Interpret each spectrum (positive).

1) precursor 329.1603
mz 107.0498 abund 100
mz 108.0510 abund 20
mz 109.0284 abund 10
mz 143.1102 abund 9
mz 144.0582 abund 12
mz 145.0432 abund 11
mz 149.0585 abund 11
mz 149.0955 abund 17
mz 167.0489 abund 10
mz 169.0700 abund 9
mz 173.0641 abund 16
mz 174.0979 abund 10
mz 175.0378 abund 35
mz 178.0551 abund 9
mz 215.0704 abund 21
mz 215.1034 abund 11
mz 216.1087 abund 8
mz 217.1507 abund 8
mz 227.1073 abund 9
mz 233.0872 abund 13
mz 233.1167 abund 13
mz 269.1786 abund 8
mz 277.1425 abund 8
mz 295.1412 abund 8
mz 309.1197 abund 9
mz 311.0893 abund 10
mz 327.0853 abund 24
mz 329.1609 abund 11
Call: C16H25O7+; most likely C16H24O7 as [M+H]+. No structure assigned. This scan alone may not settle the call. Observed at 2.5 min.
Candidates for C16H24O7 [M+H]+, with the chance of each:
  Rhododendrin, CC(CCc1ccc(O)cc1)OC1OC(CO)C(O)C(O)C1O, p=0.33
  CC(O)CCc1ccc(OC2OC(CO)C(O)C(O)C2O)cc1, p=0.10
  something else, p=0.57
Annotated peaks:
  329.1609 precursor
  233.1167 C14H17O3+ (C2H8O4 lost)
  227.1073 C15H15O2+ (CH10O5 lost)
  215.0704 C13H11O3+ (C3H14O4 lost)
  175.0378 C10H7O3+ (C6H18O4 lost)
  169.0700 C5H13O6+ (C11H12O lost)
  167.0489 C12H7O+ (C4H18O6 lost)
  149.0955 C10H13O+ (C6H12O6 lost)
  149.0585 C9H9O2+ (C7H16O5 lost)
  109.0284 C6H5O2+
  107.0498 C7H7O+

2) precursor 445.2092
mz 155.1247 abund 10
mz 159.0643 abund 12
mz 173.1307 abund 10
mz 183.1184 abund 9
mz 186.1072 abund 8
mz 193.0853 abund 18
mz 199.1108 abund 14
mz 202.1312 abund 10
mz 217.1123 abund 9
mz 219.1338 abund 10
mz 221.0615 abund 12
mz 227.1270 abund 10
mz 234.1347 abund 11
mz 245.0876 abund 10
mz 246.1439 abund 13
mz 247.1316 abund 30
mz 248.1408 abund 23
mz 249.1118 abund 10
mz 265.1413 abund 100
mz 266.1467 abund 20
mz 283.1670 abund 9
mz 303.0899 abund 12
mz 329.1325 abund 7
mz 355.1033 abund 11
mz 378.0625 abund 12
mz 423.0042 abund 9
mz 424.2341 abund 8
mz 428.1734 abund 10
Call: C21H33O10+; most likely C21H32O10 as [M+H]+. No structure assigned. This scan alone may not settle the call. Observed at 2.5 min.
Candidates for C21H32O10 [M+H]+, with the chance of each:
  dihydrophaseic acid 4-O-glucoside, CC(C=CC1(O)C2(C)COC1(C)CC(OC1OC(CO)C(O)C(O)C1O)C2)=CC(=O)O, p=0.17
  something else, p=0.83
Annotated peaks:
  283.1670 C19H23O2+ (C2H10O8 lost)
  265.1413 C15H21O4+ (C6H12O6 lost)
  249.1118 C14H17O4+ (C7H16O6 lost)
  247.1316 C15H19O3+ (C6H14O7 lost)
  245.0876 C7H17O9+
  227.1270 C12H19O4+
  199.1108 C14H15O+
  193.0853 C11H13O3+
  159.0643 C7H11O4+

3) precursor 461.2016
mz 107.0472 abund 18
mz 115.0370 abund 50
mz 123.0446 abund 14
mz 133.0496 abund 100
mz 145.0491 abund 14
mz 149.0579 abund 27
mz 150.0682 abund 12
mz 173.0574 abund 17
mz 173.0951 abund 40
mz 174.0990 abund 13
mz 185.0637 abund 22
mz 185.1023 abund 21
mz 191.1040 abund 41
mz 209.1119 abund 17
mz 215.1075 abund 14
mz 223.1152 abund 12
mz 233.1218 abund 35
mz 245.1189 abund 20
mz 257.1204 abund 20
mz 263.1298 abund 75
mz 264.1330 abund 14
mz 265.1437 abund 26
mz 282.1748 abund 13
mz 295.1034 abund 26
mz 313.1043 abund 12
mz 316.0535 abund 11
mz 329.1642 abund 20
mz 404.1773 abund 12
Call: Tentatively CC(CCc1ccc(O)cc1)OC1OC(COC2OCC(O)(CO)C2O)C(O)C(O)C1O or a related isomer (C21H32O11, [M+H]+). Observed at 2.5 min.

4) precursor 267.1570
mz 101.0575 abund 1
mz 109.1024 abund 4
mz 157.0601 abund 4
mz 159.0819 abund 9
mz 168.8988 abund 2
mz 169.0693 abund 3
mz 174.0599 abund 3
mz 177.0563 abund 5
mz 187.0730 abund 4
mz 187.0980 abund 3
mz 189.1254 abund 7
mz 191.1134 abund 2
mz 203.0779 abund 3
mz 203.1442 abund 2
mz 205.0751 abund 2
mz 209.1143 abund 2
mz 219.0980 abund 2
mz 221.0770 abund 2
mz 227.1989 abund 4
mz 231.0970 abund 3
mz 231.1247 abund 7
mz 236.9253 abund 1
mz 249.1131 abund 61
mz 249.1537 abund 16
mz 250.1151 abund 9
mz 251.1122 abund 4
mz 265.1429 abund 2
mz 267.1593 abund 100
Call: Best ion formula, uncertain: C15H23O4+. This scan alone may not settle the call. Observed at 2.5 min.

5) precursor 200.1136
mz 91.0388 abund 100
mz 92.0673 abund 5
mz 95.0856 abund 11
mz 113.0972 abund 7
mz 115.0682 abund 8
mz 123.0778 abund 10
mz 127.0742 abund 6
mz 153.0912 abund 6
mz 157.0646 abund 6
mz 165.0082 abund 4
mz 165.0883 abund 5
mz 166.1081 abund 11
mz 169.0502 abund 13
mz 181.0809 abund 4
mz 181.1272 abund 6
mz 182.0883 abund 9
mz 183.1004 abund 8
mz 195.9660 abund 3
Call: C6H18NO6+; most likely C6H14O6 as [M+NH4]+. No structure assigned. This scan alone may not settle the call. Observed at 2.6 min.
Annotated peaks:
  91.0388 C3H7O3+ (C3H11NO3 lost)

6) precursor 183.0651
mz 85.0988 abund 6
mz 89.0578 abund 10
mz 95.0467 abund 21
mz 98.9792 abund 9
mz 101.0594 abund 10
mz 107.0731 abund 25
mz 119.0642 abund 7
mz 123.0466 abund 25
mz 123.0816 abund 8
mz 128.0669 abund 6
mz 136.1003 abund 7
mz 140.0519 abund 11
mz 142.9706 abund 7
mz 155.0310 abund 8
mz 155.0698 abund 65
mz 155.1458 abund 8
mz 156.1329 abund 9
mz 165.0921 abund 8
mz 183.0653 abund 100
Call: C9H11O4+; most likely C9H10O4 as [M+H]+. No structure assigned. Observed at 2.6 min.

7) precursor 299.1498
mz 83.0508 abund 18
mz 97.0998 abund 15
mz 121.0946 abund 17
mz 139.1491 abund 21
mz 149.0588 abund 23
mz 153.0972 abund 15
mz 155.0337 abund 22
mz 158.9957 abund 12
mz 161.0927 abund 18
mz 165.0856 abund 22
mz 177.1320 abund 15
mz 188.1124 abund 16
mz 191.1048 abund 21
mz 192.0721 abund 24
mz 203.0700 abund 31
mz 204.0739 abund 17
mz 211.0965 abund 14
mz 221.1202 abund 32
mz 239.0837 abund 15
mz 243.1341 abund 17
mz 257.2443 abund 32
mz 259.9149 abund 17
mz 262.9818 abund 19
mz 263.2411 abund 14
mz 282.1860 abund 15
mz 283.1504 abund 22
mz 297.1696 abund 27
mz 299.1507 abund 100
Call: Best ion formula, uncertain: C15H23O6+. This scan alone may not settle the call. Some main peaks are unassigned, so the spectrum may be mixed. Observed at 2.6 min.

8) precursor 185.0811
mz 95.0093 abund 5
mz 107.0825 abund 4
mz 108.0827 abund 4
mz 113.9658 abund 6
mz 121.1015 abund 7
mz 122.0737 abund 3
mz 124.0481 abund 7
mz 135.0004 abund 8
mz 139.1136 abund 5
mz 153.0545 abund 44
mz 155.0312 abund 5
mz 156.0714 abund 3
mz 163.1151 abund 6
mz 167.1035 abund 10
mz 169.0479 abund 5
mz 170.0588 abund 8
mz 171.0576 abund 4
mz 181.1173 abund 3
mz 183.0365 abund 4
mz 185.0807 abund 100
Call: The ion is C9H13O4+. This scan alone may not settle the call. Observed at 2.6 min.

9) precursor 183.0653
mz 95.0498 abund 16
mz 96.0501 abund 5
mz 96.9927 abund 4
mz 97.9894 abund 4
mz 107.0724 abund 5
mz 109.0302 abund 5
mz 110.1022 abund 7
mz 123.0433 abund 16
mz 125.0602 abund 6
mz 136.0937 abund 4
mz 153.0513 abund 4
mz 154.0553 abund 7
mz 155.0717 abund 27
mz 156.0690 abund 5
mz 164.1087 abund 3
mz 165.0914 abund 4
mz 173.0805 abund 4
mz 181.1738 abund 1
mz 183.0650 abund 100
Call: C9H11O4+; most likely C9H10O4 as [M+H]+. No structure assigned. Observed at 2.6 min.

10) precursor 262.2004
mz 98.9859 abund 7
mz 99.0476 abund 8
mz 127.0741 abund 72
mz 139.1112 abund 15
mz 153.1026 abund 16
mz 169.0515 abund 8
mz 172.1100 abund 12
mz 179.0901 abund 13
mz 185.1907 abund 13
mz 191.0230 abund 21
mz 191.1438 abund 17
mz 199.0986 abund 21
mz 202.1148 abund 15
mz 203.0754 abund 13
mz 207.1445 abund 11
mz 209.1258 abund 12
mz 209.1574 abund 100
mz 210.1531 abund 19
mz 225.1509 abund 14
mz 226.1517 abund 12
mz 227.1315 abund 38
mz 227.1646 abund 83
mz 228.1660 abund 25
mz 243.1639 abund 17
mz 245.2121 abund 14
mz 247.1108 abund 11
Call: Best ion formula, uncertain: C13H28NO4+. Some main peaks are unassigned, so the spectrum may be mixed. Observed at 2.6 min.

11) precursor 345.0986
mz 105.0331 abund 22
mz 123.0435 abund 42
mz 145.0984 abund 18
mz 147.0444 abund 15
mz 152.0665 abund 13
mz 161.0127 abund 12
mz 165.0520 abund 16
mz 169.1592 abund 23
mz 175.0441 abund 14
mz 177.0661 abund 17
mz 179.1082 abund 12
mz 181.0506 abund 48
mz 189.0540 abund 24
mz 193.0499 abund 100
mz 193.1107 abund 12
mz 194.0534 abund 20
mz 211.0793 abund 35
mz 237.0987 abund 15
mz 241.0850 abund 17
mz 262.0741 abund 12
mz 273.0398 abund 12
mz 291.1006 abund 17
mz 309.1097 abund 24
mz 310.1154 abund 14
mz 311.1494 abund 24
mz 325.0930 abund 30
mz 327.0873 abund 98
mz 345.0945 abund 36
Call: Best ion formula, uncertain: C18H17O7+. This ion alone may not settle the call. Observed at 2.6 min.

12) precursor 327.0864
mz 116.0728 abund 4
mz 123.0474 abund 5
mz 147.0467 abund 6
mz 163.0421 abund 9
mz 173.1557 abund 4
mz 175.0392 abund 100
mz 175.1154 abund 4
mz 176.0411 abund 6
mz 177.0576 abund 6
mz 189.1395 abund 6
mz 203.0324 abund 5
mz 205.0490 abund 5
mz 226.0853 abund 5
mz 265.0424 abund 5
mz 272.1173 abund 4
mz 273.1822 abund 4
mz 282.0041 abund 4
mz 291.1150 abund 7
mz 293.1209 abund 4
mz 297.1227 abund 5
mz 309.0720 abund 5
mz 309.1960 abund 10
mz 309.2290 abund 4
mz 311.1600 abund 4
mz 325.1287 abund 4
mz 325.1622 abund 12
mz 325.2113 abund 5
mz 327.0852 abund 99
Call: Best ion formula, uncertain: C18H15O6+. Observed at 2.6 min.
Annotated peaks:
  327.0852 precursor
  205.0490 C11H9O4+ (C7H6O2 lost)
  203.0324 C11H7O4+ (C7H8O2 lost)
  175.0392 C10H7O3+ (C8H8O3 lost)

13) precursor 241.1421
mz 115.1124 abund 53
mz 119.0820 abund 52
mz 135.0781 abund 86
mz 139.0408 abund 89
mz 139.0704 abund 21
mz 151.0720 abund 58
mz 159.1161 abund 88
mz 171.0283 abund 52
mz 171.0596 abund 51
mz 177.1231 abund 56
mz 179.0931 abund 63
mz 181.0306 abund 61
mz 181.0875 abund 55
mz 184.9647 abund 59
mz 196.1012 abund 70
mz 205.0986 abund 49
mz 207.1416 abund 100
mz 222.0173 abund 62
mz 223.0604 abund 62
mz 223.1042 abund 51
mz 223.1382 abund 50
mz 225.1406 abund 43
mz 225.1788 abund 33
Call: Best ion formula, uncertain: C13H21O4+. This spectrum alone may not be enough to confirm it. Some main peaks are unassigned, so the spectrum may be mixed. Observed at 2.6 min.

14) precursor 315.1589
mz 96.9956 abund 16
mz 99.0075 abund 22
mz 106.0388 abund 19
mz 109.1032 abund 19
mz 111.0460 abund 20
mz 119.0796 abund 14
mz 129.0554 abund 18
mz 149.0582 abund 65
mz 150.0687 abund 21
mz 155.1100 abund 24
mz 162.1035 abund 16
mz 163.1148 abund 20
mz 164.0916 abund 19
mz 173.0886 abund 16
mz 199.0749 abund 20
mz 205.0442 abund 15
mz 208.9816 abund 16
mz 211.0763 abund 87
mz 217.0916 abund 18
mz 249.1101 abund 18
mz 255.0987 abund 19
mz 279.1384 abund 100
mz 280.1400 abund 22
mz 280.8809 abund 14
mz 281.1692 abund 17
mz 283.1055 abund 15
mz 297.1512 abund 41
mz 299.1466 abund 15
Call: C19H23O4+; most likely C19H22O4 as [M+H]+. No structure assigned. Observed at 2.7 min.

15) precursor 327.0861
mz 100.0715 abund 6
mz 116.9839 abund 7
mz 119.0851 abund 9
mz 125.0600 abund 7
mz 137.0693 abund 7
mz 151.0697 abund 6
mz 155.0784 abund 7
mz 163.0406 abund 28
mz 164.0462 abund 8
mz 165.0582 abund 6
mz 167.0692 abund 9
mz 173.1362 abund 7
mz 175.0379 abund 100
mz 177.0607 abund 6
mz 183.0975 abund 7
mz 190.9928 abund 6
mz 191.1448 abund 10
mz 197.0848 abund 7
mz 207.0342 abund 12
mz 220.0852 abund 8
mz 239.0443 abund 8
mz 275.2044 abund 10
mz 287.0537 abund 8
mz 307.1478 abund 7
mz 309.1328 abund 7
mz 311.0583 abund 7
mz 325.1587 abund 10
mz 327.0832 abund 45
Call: The ion is C18H15O6+. This scan alone may not settle the call. Observed at 2.7 min.
Annotated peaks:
  327.0832 precursor
  287.0537 C15H11O6+ (C3H4 lost)
  175.0379 C10H7O3+ (C8H8O3 lost)
  125.0600 C7H9O2+

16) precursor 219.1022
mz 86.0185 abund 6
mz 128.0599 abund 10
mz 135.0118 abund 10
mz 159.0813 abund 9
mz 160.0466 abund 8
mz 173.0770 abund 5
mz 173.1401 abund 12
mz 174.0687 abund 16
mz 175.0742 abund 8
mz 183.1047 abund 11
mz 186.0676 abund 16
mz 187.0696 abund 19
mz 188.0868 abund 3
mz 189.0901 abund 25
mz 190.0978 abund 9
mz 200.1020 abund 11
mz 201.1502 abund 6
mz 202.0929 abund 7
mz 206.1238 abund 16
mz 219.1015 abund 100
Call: Best ion formula, uncertain: C13H15O3+. Observed at 2.7 min.

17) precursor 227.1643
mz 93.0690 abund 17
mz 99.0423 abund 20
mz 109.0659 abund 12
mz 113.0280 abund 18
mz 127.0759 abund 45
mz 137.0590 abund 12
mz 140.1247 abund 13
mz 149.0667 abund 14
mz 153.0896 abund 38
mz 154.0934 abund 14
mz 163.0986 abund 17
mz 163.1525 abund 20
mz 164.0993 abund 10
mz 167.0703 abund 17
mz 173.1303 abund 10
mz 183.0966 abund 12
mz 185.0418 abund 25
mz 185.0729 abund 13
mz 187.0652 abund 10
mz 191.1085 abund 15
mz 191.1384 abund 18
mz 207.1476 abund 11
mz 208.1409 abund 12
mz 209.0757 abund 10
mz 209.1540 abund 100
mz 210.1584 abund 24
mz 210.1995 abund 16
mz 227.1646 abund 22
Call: The ion is C13H23O3+. Observed at 2.7 min.

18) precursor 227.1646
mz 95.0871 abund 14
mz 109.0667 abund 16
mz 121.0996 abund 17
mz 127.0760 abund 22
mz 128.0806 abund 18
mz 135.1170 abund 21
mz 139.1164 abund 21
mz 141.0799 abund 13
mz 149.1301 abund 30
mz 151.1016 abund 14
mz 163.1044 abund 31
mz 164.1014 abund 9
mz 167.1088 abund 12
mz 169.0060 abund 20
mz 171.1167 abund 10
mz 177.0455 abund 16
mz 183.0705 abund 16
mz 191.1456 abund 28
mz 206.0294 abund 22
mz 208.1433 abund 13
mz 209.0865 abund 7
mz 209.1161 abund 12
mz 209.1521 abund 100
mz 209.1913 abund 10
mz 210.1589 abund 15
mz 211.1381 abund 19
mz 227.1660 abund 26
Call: C13H23O3+; most likely C13H22O3 as [M+H]+. No structure assigned. Some main peaks are unassigned, so the spectrum may be mixed. Observed at 2.7 min.

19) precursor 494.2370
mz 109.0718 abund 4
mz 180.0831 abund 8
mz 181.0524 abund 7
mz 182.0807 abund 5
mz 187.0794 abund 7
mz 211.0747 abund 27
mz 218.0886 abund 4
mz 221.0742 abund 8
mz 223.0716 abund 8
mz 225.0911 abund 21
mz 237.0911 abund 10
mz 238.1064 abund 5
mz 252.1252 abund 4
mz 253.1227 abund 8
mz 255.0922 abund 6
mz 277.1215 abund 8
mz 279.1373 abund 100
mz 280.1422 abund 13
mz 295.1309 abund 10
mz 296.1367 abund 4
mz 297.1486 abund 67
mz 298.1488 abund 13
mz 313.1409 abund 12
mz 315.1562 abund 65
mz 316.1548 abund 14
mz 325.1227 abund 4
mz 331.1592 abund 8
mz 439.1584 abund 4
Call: C25H36NO9+; most likely C25H32O9 as [M+NH4]+. No structure assigned. Observed at 2.7 min.
Annotated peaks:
  316.1548 C18H22NO4+ (C7H14O5 lost)
  315.1562 C19H23O4+ (C6H13NO5 lost)
  313.1409 C19H21O4+ (C6H15NO5 lost)
  298.1488 C11H24NO8+ (C14H12O lost)
  297.1486 C19H21O3+ (C6H15NO6 lost)
  253.1227 C17H17O2+
  238.1064 C12H16NO4+
  237.0911 C16H13O2+
  225.0911 C15H13O2+
  211.0747 C14H11O2+
  182.0807 C9H12NO3+

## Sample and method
Mass spectrometer: maXis
Run type: blank
Study: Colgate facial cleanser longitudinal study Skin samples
Tags: Facial cleanser, skin, temporal
MassIVE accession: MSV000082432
